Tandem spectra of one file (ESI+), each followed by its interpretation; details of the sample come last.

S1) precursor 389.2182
very strong (>70%):
272.176 [C16H22N3O+]
strong (30-70%):
159.092 [C10H11N2+], 173.128 [C8H17N2O2+], 255.149 [C16H19N2O+]
medium (10-30%):
130.065 [C9H8N+], 170.060 [C11H8NO+], 187.087 [C11H11N2O+], 189.123 [C8H17N2O3+], 200.143 [C14H18N+], 201.123 [C9H17N2O3+], 227.154 [C15H19N2+], 283.144 [C17H19N2O2+], 300.171 [C17H22N3O2+ (loss of C3H7NO2)], 373.139
Interpretation: Tentatively CC(C)CC(NC(=O)C(N)Cc1c[nH]c2ccccc12)C(=O)NC(C)C(=O)O or a related isomer (C20H28N4O4, [M+H]+). Retention time: 2.7 min.
Structure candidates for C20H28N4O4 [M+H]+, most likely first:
  CC(C)CC(NC(=O)C(N)Cc1c[nH]c2ccccc12)C(=O)NC(C)C(=O)O, p=32%
  CCC(C)C(NC(=O)C(N)Cc1c[nH]c2ccccc12)C(=O)NC(C)C(=O)O, p=5%
  none of these, p=63%

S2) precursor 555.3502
very strong (>70%):
279.134
strong (30-70%):
197.128 [C10H17N2O2+], 231.097 [C9H15N2O5+]
medium (10-30%):
120.081 [C8H10N+], 169.133 [C9H17N2O+], 213.160 [C11H21N2O2+], 310.212 [C16H28N3O3+], 399.260 [C19H35N4O5+]
weak (<10%):
203.139 [C9H19N2O3+], 215.139 [C10H19N2O3+], 227.103 [C10H15N2O4+], 249.123 [C13H17N2O3+], 280.137, 343.197 [C15H27N4O5+]
Interpretation: Best ion formula, uncertain: C26H47N6O7+. This ion alone may not settle the call. Retention time: 2.8 min.

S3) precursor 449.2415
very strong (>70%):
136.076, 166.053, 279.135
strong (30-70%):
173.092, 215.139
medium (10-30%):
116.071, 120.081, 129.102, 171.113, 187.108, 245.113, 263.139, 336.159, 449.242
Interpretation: Fragments with one fitting formula: 173.092 C7H13N2O3+, 120.081 C8H10N+, 116.071 C5H10NO2+. Possible markers: 120.081 (phenylalanine immonium). Retention time: 2.0 min.

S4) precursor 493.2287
very strong (>70%):
245.113 [C10H17N2O5+]
strong (30-70%):
136.076 [C8H10NO+], 279.134 [C14H19N2O4+]
medium (10-30%):
217.118 [C9H17N2O4+], 221.128 [C12H17N2O2+], 231.097 [C9H15N2O5+]
weak (<10%):
116.071 [C5H10NO2+], 120.081 [C8H10N+], 215.103 [C9H15N2O4+], 215.139 [C10H19N2O3+], 246.117, 249.123 [C13H17N2O3+], 261.090 [C18H13O2+], 280.138
Interpretation: Best ion formula, uncertain: C23H33N4O8+. Retention time: 2.0 min.

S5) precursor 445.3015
very strong (>70%):
157.133 [C8H17N2O+], 243.134 [C11H19N2O4+]
strong (30-70%):
185.128 [C9H17N2O2+], 185.165 [C10H21N2O+], 197.128 [C10H17N2O2+], 233.149 [C10H21N2O4+]
medium (10-30%):
132.102 [C6H14NO2+], 187.144 [C9H19N2O2+], 213.160 [C11H21N2O2+], 215.139 [C10H19N2O3+], 231.170 [C11H23N2O3+], 314.207 [C15H28N3O4+]
weak (<10%):
201.123 [C9H17N2O3+], 244.137
Interpretation: Likely formula C21H40N4O6 ([M+H]+, ion C21H41N4O6+). Retention time: 2.8 min.

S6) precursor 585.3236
very strong (>70%):
385.244
strong (30-70%):
201.123 [C9H17N2O3+], 267.133 [C13H19N2O4+]
medium (10-30%):
143.118 [C7H15N2O+], 168.102 [C9H14NO2+], 183.113 [C9H15N2O2+], 185.128 [C9H17N2O2+], 187.107 [C8H15N2O3+], 285.144 [C13H21N2O5+]
weak (<10%):
100.039 [C4H6NO2+], 171.112 [C8H15N2O2+], 367.233, 386.247, 467.249 [C22H35N4O7+]
Interpretation: Likely formula C26H44N6O9 ([M+H]+, ion C26H45N6O9+). This scan alone may not settle the call. Retention time: 2.7 min.
Structure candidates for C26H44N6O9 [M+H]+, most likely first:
  O=C1CCC(=O)N(O)C=CCCCNC(=O)CCC(=O)N(O)CCCCCNC(=O)CCC(=O)N(O)CCCCN1 (in silico), p=10%
  none of these, p=90%

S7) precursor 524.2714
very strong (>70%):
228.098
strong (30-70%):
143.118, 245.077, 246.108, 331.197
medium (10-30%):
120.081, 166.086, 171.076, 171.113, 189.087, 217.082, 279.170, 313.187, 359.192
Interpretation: Fragments with one fitting formula: 171.076 C7H11N2O3+, 120.081 C8H10N+. Formula candidates: C24H38N5O8+ (score 0.08, explains 100%). Retention time: 2.8 min.

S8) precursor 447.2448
very strong (>70%):
187.108 [C8H15N2O3+], 272.176 [C16H22N3O+]
strong (30-70%):
233.149 [C10H21N2O4+], 255.149 [C16H19N2O+]
medium (10-30%):
159.092 [C10H11N2+], 215.103 [C9H15N2O4+], 215.139 [C10H19N2O3+]
weak (<10%):
132.102 [C6H14NO2+], 170.060 [C11H8NO+], 187.087 [C11H11N2O+], 187.144 [C9H19N2O2+], 199.144 [C10H19N2O2+], 273.179, 316.150 [C13H22N3O6+]
Interpretation: Best ion formula, uncertain: C19H35N4O8+. Retention time: 2.4 min.

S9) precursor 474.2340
very strong (>70%):
288.134 [C15H18N3O3+], 302.150 [C16H20N3O3+]
strong (30-70%):
116.071 [C5H10NO2+], 187.108 [C8H15N2O3+], 213.160 [C11H21N2O2+], 230.113 [C9H16N3O4+], 242.113 [C10H16N3O4+], 260.139 [C14H18N3O2+], 261.144 [C11H21N2O5+]
medium (10-30%):
130.065 [C9H8N+], 185.165 [C10H21N2O+], 187.086 [C11H11N2O+], 199.180 [C11H23N2O+], 227.175 [C12H23N2O2+]
Interpretation: Likely formula C23H31N5O6 ([M+H]+, ion C23H32N5O6+). Retention time: 2.5 min.

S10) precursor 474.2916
very strong (>70%):
230.113 [C9H16N3O4+]
strong (30-70%):
119.081 [C4H11N2O2+]
medium (10-30%):
195.076 [C9H11N2O3+], 201.123 [C9H17N2O3+], 245.186 [C12H25N2O3+], 343.197 [C15H27N4O5+]
weak (<10%):
132.102 [C6H14NO2+], 156.102 [C8H14NO2+], 173.128 [C8H17N2O2+], 212.103 [C9H14N3O3+], 229.155 [C11H21N2O3+], 235.108 [C12H15N2O3+], 272.160 [C12H22N3O4+], 286.155
Interpretation: Best ion formula, uncertain: C21H40N5O7+. Retention time: 2.6 min.

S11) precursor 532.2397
very strong (>70%):
159.092 [C10H11N2+], 317.113 [C16H17N2O5+], 419.196
strong (30-70%):
166.053 [C11H6N2+•], 187.144 [C9H19N2O2+], 201.123 [C9H17N2O3+], 213.123 [C10H17N2O3+], 215.139 [C10H19N2O3+], 254.150 [C12H20N3O3+], 288.134 [C15H18N3O3+], 334.140 [C16H20N3O5+], 339.239, 367.234
medium (10-30%):
199.108 [C9H15N2O3+]
Interpretation: Best ion formula, uncertain: C25H34N5O8+. Retention time: 2.1 min.
Structure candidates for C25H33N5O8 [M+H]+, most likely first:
  CC(=O)NC(Cc1c[nH]c2ccccc12)C(=O)NC(C(=O)NC(C)C(=O)NC(CC(=O)O)C(=O)O)C(C)C, p=6%
  Cn1cccc1C(=O)NC1CC(C(=O)O)N(C(=O)CCCC(=O)N2CCC(NC(=O)C3CC3)C2C(=O)O)C1, p=4%
  CC(O)C(NC(=O)C1CCCN1)C(=O)NC(Cc1c[nH]c2ccccc12)C(=O)NC(CCC(=O)O)C(=O)O (in silico), p=3%
  none of these, p=87%

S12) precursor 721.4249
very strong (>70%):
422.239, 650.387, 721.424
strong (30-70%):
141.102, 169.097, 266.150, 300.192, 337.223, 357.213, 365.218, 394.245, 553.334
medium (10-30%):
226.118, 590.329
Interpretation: Unassigned. Retention time: 2.8 min.

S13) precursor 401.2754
very strong (>70%):
185.165 [C10H21N2O+]
strong (30-70%):
189.123 [C8H17N2O3+], 201.123 [C9H17N2O3+], 213.160 [C11H21N2O2+]
medium (10-30%):
120.081 [C8H10N+], 143.118 [C7H15N2O+], 171.113 [C8H15N2O2+], 191.118 [C11H15N2O+], 231.170 [C11H23N2O3+]
weak (<10%):
118.086 [C5H12NO2+], 154.086 [C8H12NO2+], 229.155 [C11H21N2O3+], 230.158, 284.197 [C14H26N3O3+]
Interpretation: Likely formula C19H36N4O5 ([M+H]+, ion C19H37N4O5+). Retention time: 2.3 min.

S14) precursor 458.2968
very strong (>70%):
185.165 [C10H21N2O+], 229.155 [C11H21N2O3+]
strong (30-70%):
132.102 [C6H14NO2+], 213.160 [C11H21N2O2+], 302.150 [C18H22O4+•]
medium (10-30%):
136.076 [C8H10NO+], 186.124 [C8H16N3O2+], 214.118 [C9H16N3O3+], 228.134 [C10H18N3O3+], 246.145 [C10H20N3O4+], 299.139, 359.171
weak (<10%):
189.123 [C8H17N2O3+], 270.181 [C13H24N3O3+]
Interpretation: Best ion formula, uncertain: C21H40N5O6+. Retention time: 2.8 min.

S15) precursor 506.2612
very strong (>70%):
279.134 [C14H19N2O4+]
strong (30-70%):
245.113 [C10H17N2O5+]
medium (10-30%):
200.139 [C9H18N3O2+], 246.117
weak (<10%):
129.102 [C6H13N2O+], 136.076 [C8H10NO+], 166.053, 173.092 [C7H13N2O3+], 199.180 [C11H23N2O+], 227.175 [C12H23N2O2+], 233.165 [C14H21N2O+], 263.139 [C14H19N2O3+], 280.138, 392.713
Interpretation: Best ion formula, uncertain: C24H36N5O7+. This ion alone may not settle the call. Retention time: 2.4 min.

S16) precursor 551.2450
very strong (>70%):
320.124 [C15H18N3O5+]
strong (30-70%):
133.061 [C4H9N2O3+], 235.108 [C12H15N2O3+], 263.102 [C13H15N2O4+]
medium (10-30%):
129.102 [C6H13N2O+], 391.197
weak (<10%):
120.081 [C8H10N+], 157.097 [C7H13N2O2+], 215.139 [C10H19N2O3+], 232.129 [C9H18N3O4+], 302.113 [C15H16N3O4+], 321.127, 419.192 [C20H27N4O6+]
Interpretation: Likely formula C24H34N6O9 ([M+H]+, ion C24H35N6O9+). Retention time: 2.1 min.
Structure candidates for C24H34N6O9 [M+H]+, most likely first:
  CC(C)C(NC(=O)CNC(=O)C(Cc1ccccc1)NC(=O)C(N)CC(=O)O)C(=O)NC(CC(N)=O)C(=O)O (in silico), p=11%
  none of these, p=89%

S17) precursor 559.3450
very strong (>70%):
229.155 [C11H21N2O3+], 317.218 [C14H29N4O4+]
strong (30-70%):
199.108 [C9H15N2O3+], 201.123 [C9H17N2O3+], 241.118 [C11H17N2O4+], 243.134 [C11H19N2O4+], 559.345 [C25H47N6O8+ (precursor)]
medium (10-30%):
129.102 [C6H13N2O+], 186.124 [C8H16N3O2+], 213.160 [C11H21N2O2+], 214.118 [C9H16N3O3+], 235.144 [C13H19N2O2+], 313.187, 344.181 [C15H26N3O6+]
Interpretation: Likely formula C25H46N6O8 ([M+H]+, ion C25H47N6O8+). Retention time: 2.1 min.
Structure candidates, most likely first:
  CC(=O)N(O)CCCCCNC(=O)CCC(=O)N(O)CCCCCNC(=O)CCC(=O)NCCCCNC=O as [M+H]+, p=15%
  CC(=O)N(O)CCCCCNC(=O)CCC(=O)N(O)CCCCCNC(=O)CCC(=O)NCCCCCN(O)O as [M+H-H2O]+, p=9%
  CC(=O)N(O)CCCCCNC(=O)CCC(=O)N(O)CC=CCCNC(=O)CCC(=O)N(O)CCCCCN as [M+H]+, p=3%
  none of these, p=73%

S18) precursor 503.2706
very strong (>70%):
261.144 [C11H21N2O5+]
strong (30-70%):
148.060 [C5H10NO4+], 184.097 [C9H14NO3+], 201.123 [C9H17N2O3+], 215.139 [C10H19N2O3+], 243.134 [C11H19N2O4+]
medium (10-30%):
166.086 [C9H12NO2+], 185.128 [C9H17N2O2+], 186.112 [C9H16NO3+], 187.108 [C8H15N2O3+], 197.128 [C10H17N2O2+], 225.123 [C11H17N2O3+], 319.234 [C14H31N4O4+], 401.239 [C18H33N4O6+]
Interpretation: Best ion formula, uncertain: C22H39N4O9+. Retention time: 2.1 min.

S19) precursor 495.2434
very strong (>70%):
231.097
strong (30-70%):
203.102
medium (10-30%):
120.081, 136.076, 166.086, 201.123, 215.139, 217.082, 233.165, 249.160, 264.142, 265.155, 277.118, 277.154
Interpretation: Fragments with one fitting formula: 120.081 C8H10N+. Possible markers: 120.081 (phenylalanine immonium). Retention time: 2.5 min.

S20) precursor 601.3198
very strong (>70%):
157.097 [C7H13N2O2+], 217.118 [C9H17N2O4+], 286.139 [C12H20N3O5+]
strong (30-70%):
129.102 [C6H13N2O+]
medium (10-30%):
201.123 [C9H17N2O3+]
weak (<10%):
102.055 [C4H8NO2+], 183.113 [C9H15N2O2+], 199.107 [C9H15N2O3+], 218.122, 229.118 [C10H17N2O4+], 287.143, 340.186 [C16H26N3O5+], 357.213, 385.208
Interpretation: Likely formula C26H44N6O10 ([M+H]+, ion C26H45N6O10+). Likely class: Polypeptides. This scan alone may not settle the call. Retention time: 2.2 min.

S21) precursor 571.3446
very strong (>70%):
357.213 [C16H29N4O5+]
strong (30-70%):
155.081 [C7H11N2O2+], 227.175 [C12H23N2O2+], 268.165 [C13H22N3O3+]
medium (10-30%):
120.081 [C8H10N+], 185.165 [C10H21N2O+], 199.180 [C11H23N2O+], 203.139 [C9H19N2O3+], 213.160 [C11H21N2O2+], 231.097 [C9H15N2O5+], 249.123 [C13H17N2O3+], 277.118 [C14H17N2O4+], 340.259 [C18H34N3O3+], 358.216
Interpretation: Best ion formula, uncertain: C26H47N6O8+. This scan alone may not settle the call. Retention time: 2.8 min.

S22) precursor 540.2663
very strong (>70%):
187.144 [C9H19N2O2+], 230.114 [C9H16N3O4+]
strong (30-70%):
182.081 [C9H12NO3+], 215.139 [C10H19N2O3+]
medium (10-30%):
129.102 [C6H13N2O+], 136.076 [C8H10NO+], 145.061 [C5H9N2O3+], 245.077 [C9H13N2O6+], 251.103 [C12H15N2O4+], 265.119 [C13H17N2O4+], 269.113 [C12H17N2O5+], 272.160 [C12H22N3O4+], 308.124 [C14H18N3O5+], 440.200
Interpretation: Best ion formula, uncertain: C24H38N5O9+. Retention time: 2.0 min.

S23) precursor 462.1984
very strong (>70%):
129.066 [C5H9N2O2+], 187.108 [C8H15N2O3+], 316.129 [C16H18N3O4+]
strong (30-70%):
101.071 [C4H9N2O+], 102.055 [C4H8NO2+], 120.081 [C8H10N+], 159.092 [C10H11N2+], 188.070 [C11H10NO2+], 201.123 [C9H17N2O3+], 205.097 [C11H13N2O2+]
medium (10-30%):
197.128 [C10H17N2O2+], 215.139 [C10H19N2O3+], 217.118 [C9H17N2O4+], 270.123 [C15H16N3O2+]
Interpretation: Best ion formula, uncertain: C21H28N5O7+. Retention time: 2.2 min.
Structure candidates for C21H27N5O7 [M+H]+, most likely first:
  NC(=O)CCC(NC(=O)C(N)CCC(=O)O)C(=O)NC(Cc1c[nH]c2ccccc12)C(=O)O, p=11%
  NC(=O)CCC(N)C(=O)NC(CCC(=O)O)C(=O)NC(Cc1c[nH]c2ccccc12)C(=O)O, p=8%
  none of these, p=81%

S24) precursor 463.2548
very strong (>70%):
215.139 [C10H19N2O3+], 263.139 [C14H19N2O3+]
medium (10-30%):
173.128 [C8H17N2O2+], 221.128 [C12H17N2O2+]
weak (<10%):
201.123 [C9H17N2O3+], 216.143, 229.155 [C11H21N2O3+], 264.142
Interpretation: Best ion formula, uncertain: C21H36N4NaO6+. This ion alone may not settle the call. Retention time: 2.8 min.

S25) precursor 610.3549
very strong (>70%):
187.108 [C8H15N2O3+]
medium (10-30%):
129.102 [C6H13N2O+], 169.133 [C9H17N2O+], 197.128 [C10H17N2O2+], 325.187, 396.260, 424.255 [C20H34N5O5+], 426.169
weak (<10%):
186.124 [C8H16N3O2+], 228.134 [C10H18N3O3+], 261.123 [C14H17N2O3+], 268.165 [C13H22N3O3+], 282.181 [C14H24N3O3+], 383.229 [C18H31N4O5+]
Interpretation: Best ion formula, uncertain: C28H48N7O8+. Retention time: 2.1 min.

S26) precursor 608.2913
very strong (>70%):
171.149 [C9H19N2O+], 245.077 [C9H13N2O6+], 279.134 [C14H19N2O4+]
strong (30-70%):
199.144 [C10H19N2O2+], 201.123 [C9H17N2O3+], 217.082 [C8H13N2O5+], 277.118 [C14H17N2O4+], 314.171 [C14H24N3O5+]
medium (10-30%):
166.086 [C9H12NO2+], 169.133 [C9H17N2O+], 197.128 [C10H17N2O2+], 213.123 [C10H17N2O3+], 263.139 [C14H19N2O3+], 296.197 [C15H26N3O3+]
Interpretation: Likely formula C26H43N5O10 ([M+Na]+, ion C26H43N5NaO10+). This ion alone may not settle the call. Retention time: 2.5 min.

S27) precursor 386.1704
very strong (>70%):
177.102 [C10H13N2O+]
strong (30-70%):
120.081 [C8H10N+], 229.154
medium (10-30%):
136.076 [C8H10NO+], 165.055 [C9H9O3+], 182.081 [C9H12NO3+], 286.176
weak (<10%):
155.081 [C7H11N2O2+], 178.105, 205.097 [C11H13N2O2+], 230.158
Interpretation: Likely formula C20H23N3O5 ([M+H]+, ion C20H24N3O5+). Retention time: 2.3 min.
Structure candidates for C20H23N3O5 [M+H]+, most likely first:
  Gly-Phe-Tyr, NCC(=O)NC(Cc1ccccc1)C(=O)NC(Cc1ccc(O)cc1)C(=O)O, p=29%
  Phe-Gly-Tyr, NC(Cc1ccccc1)C(=O)NCC(=O)NC(Cc1ccc(O)cc1)C(=O)O, p=21%
  NCC(=O)NC(Cc1ccccc1)C(=O)NC(Cc1cccc(O)c1)C(=O)O (in silico), p=4%
  none of these, p=46%

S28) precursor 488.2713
very strong (>70%):
244.093 [C9H14N3O5+]
strong (30-70%):
216.098 [C8H14N3O4+], 286.139 [C12H20N3O5+], 357.176 [C15H25N4O6+]
medium (10-30%):
132.102 [C6H14NO2+], 136.076 [C8H10NO+], 143.118 [C7H15N2O+], 171.113 [C8H15N2O2+], 201.123 [C9H17N2O3+], 226.082 [C9H12N3O4+], 245.186 [C12H25N2O3+]
weak (<10%):
229.118 [C10H17N2O4+], 245.077 [C9H13N2O6+], 340.150 [C15H22N3O6+]
Interpretation: Best ion formula, uncertain: C21H38N5O8+. Retention time: 2.6 min.

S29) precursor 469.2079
very strong (>70%):
159.092 [C10H11N2+]
strong (30-70%):
130.065 [C9H8N+], 242.129 [C14H16N3O+], 260.139 [C14H18N3O2+], 271.107 [C15H15N2O3+], 283.129 [C13H19N2O5+], 288.134 [C15H18N3O3+]
medium (10-30%):
170.060 [C11H8NO+], 170.096 [C12H12N+], 182.081 [C9H12NO3+], 215.118 [C13H15N2O+], 216.113 [C12H14N3O+], 243.113 [C14H15N2O2+], 293.113 [C14H17N2O5+]
Interpretation: Likely CC(O)C(NC(=O)C(N)Cc1c[nH]c2ccccc12)C(=O)NC(Cc1ccc(O)cc1)C(=O)O or a close isomer (C24H28N4O6, [M+H]+). Retention time: 2.6 min.
Structure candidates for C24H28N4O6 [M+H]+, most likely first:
  CC(O)C(NC(=O)C(N)Cc1c[nH]c2ccccc12)C(=O)NC(Cc1ccc(O)cc1)C(=O)O, p=73%
  none of these, p=27%

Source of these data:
Organism: Streptomyces sp.
Acquired on: Q Exactive
Preparation in this study: Strains grown 14 days at 28 C on solid ISP-2 in 96-deep-well plates, extracted with methanol by sonication, dried, redissolved in 50% methanol. Kinetex C18 UHPLC, Q Exactive, positive mode DDA.
Time: 14 days
Method: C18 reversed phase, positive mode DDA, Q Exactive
Material: culture extract
Medium: ISP-2 agar
Extract: methanol
Data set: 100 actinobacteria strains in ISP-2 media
